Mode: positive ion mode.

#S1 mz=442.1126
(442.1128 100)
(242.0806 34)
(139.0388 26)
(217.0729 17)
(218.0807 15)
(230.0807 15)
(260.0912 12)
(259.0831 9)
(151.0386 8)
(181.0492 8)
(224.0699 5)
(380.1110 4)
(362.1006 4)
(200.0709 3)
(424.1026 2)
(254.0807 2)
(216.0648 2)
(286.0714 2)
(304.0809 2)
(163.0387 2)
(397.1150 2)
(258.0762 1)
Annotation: Probably not a sample metabolite as such: calcium adduct ion, CaC16H24N3O9+. (p = 0.57). RT = 205 s

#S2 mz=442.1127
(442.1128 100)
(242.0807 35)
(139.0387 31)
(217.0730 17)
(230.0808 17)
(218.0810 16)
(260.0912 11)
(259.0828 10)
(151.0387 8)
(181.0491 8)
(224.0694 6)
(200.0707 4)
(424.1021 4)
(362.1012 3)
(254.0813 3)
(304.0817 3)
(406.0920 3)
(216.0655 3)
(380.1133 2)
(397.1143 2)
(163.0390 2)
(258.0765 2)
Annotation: Probably not a sample metabolite as such: calcium adduct ion, CaC16H24N3O9+. (p = 0.57). RT = 207 s

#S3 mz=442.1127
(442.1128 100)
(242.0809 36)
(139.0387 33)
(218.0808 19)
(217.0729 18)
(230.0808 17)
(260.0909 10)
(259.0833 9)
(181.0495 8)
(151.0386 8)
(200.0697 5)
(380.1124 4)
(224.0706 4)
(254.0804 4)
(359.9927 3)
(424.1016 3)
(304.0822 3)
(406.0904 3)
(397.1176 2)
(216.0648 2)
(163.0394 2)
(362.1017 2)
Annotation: Probably not a sample metabolite as such: calcium adduct ion, CaC16H24N3O9+. (p = 0.57). RT = 208 s

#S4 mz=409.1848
(409.1827 100) (C21H29O8+ precursor)
(247.1326 47) (C15H19O3+)
(391.1746 18) (C21H27O7+ loss of H2O)
(203.1060 13) (C13H15O2+)
(287.0541 13)
(229.1214 10) (C15H17O2+)
(145.1008 9) (C11H13+)
(187.1116 9) (C13H15O+)
(157.1007 9) (C12H13+)
(161.0959 7) (C11H13O+)
(173.1319 7) (C13H17+)
(201.1266 7) (C14H17O+)
(211.1109 7) (C15H15O+)
(265.1441 6) (C15H21O4+)
(109.0649 6) (C7H9O+)
(337.0922 6) (C16H17O8+ loss of C5H12)
(183.1170 6) (C14H15+)
(119.0858 6) (C9H11+)
(219.1382 5) (C14H19O2+)
(175.1115 5) (C12H15O+)
(93.0701 5) (C7H9+)
(337.0588 5)
Annotation: C21H29O8+; most likely C21H28O8 as [M+H]+. No structure assigned. (p = 0.70). RT = 208 s.
Candidates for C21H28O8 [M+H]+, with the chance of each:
  0.10 Vernoflexuoside, C=C1C(=O)OC2C1CCC(=C)C1CC(OC3OC(CO)C(O)C(O)C3O)C(=C)C12
  0.07 C=C1CCC2C(C=C(COC(C)=O)C(OC(C)=O)CC1OC(C)=O)OC(=O)C2C
  0.04 C=C(CO)C(=O)OC1CC(C)=CCCC2(C)OC2C2OC(=O)C(COC(C)=O)C12
  0.79 other

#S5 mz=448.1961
(448.1956 100) (C23H30NO8+ precursor)
(286.1432 78) (C17H20NO3+)
(269.1167 29) (C17H17O3+)
(107.0492 10) (C7H7O+)
Annotation: Tentatively COc1cc2c(cc1O)C(Cc1ccc(OC3OC(CO)C(O)C(O)C3O)cc1)NCC2 or a related isomer (C23H29NO8, [M+H]+). (p = 0.52). RT = 209 s

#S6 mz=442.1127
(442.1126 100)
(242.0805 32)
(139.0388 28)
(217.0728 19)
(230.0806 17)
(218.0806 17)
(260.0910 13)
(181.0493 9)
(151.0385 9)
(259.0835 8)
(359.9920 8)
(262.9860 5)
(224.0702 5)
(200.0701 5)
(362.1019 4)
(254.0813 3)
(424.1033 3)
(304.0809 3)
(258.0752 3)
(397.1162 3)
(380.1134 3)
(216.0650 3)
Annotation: Probably not a sample metabolite as such: calcium adduct ion, CaC16H24N3O9+. (p = 0.57). RT = 209 s

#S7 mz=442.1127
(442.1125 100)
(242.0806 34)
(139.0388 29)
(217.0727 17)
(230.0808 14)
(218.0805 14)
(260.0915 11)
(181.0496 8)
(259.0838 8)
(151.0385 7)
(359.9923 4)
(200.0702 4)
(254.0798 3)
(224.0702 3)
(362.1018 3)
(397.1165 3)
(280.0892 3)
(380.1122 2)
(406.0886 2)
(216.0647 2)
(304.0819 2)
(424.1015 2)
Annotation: Probably not a sample metabolite as such: calcium adduct ion, CaC16H24N3O9+. (p = 0.57). RT = 211 s

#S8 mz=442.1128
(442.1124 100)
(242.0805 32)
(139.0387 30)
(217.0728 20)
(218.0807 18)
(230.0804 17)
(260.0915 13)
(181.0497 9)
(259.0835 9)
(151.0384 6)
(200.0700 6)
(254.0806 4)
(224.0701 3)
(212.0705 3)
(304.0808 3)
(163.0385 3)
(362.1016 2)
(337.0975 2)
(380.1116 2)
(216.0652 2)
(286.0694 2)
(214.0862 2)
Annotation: Probably not a sample metabolite as such: calcium adduct ion, CaC16H24N3O9+. (p = 0.57). RT = 212 s

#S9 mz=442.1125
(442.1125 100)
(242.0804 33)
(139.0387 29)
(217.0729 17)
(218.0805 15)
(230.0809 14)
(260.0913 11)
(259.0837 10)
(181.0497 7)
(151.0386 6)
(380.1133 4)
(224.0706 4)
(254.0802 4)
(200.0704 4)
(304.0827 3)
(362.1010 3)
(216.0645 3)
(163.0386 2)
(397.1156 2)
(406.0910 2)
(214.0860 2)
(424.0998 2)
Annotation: Probably not a sample metabolite as such: calcium adduct ion, CaC16H24N3O9+. (p = 0.57). RT = 213 s

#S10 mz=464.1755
(127.0389 100) (C6H7O3+)
(145.0493 84) (C6H9O4+)
(103.0392 62) (C4H7O3+)
(85.0288 46) (C4H5O2+)
(163.0597 37) (C6H11O5+)
(249.0750 18) (C13H13O5+)
(207.0647 17) (C11H11O4+)
(97.0286 15) (C5H5O2+)
(109.0282 14) (C6H5O2+)
(187.0598 12) (C8H11O5+)
(231.0650 12) (C13H11O4+)
(271.0805 11) (C12H15O7+)
(247.0804 11) (C10H15O7+)
(156.1019 10) (C8H14NO2+)
(99.0442 8) (C5H7O2+)
(169.0489 7) (C8H9O4+)
(289.0918 7) (C12H17O8+)
(318.1531 5) (C14H24NO7+)
Annotation: Tentatively COc1cc(OC2OC(COC(=O)CC(C)(O)CC(=O)O)C(O)C(O)C2O)ccc1O or a related isomer (C19H26O12, [M+NH4]+). (p = 0.51). RT = 214 s.
Candidates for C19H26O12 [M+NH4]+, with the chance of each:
  0.28 COc1cc(OC2OC(COC(=O)CC(C)(O)CC(=O)O)C(O)C(O)C2O)ccc1O
  0.72 other

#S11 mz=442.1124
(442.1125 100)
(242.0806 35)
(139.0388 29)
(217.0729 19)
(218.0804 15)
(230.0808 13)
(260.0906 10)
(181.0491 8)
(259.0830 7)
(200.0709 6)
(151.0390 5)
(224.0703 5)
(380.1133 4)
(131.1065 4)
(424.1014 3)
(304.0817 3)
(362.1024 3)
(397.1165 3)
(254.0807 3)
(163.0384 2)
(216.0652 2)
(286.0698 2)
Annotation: Probably not a sample metabolite as such: calcium adduct ion, CaC16H24N3O9+. (p = 0.57). RT = 214 s

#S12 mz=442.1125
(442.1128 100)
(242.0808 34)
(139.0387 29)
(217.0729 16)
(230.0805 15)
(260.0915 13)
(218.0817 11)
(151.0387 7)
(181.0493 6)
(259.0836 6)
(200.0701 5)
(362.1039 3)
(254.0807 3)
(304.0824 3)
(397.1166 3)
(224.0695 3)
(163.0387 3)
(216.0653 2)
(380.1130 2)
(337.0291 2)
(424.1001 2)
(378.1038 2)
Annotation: Probably not a sample metabolite as such: calcium adduct ion, CaC16H24N3O9+. (p = 0.57). RT = 216 s

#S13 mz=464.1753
(127.0388 100) (C6H7O3+)
(145.0493 89) (C6H9O4+)
(103.0392 68) (C4H7O3+)
(85.0288 52) (C4H5O2+)
(163.0597 34) (C6H11O5+)
(249.0753 18) (C13H13O5+)
(207.0650 18) (C11H11O4+)
(97.0286 17) (C5H5O2+)
(231.0651 15) (C13H11O4+)
(109.0281 11) (C6H5O2+)
(271.0802 11) (C12H15O7+)
(99.0445 11) (C5H7O2+)
(187.0605 10) (C8H11O5+)
(247.0814 10) (C10H15O7+)
(169.0498 7) (C8H9O4+)
(289.0925 5) (C12H17O8+)
(205.0703 4) (C8H13O6+)
Annotation: Tentatively COc1cc(OC2OC(COC(=O)CC(C)(O)CC(=O)O)C(O)C(O)C2O)ccc1O or a related isomer (C19H26O12, [M+NH4]+). (p = 0.51). RT = 217 s.
Candidates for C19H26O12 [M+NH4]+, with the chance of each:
  0.28 COc1cc(OC2OC(COC(=O)CC(C)(O)CC(=O)O)C(O)C(O)C2O)ccc1O
  0.72 other

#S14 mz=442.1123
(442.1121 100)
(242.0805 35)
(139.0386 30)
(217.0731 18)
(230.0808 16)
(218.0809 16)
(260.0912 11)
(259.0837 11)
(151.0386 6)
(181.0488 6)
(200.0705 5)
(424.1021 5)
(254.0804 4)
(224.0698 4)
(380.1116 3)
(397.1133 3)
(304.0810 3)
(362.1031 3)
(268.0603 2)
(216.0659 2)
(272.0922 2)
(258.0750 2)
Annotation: Probably not a sample metabolite as such: calcium adduct ion, CaC16H24N3O9+. (p = 0.57). RT = 217 s

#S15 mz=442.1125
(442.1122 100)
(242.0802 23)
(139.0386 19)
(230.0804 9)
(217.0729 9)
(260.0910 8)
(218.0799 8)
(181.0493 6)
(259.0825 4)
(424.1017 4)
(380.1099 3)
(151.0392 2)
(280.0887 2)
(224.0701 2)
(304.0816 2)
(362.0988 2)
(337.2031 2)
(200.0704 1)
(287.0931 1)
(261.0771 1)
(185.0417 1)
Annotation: Probably not a sample metabolite as such: calcium adduct ion, CaC16H24N3O9+. (p = 0.57). RT = 218 s

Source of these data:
Species: Laurus nobilis
Mass spectrometer: Orbitrap Fusion
Material: stem
Setting: botanical garden, adult live plants
Title: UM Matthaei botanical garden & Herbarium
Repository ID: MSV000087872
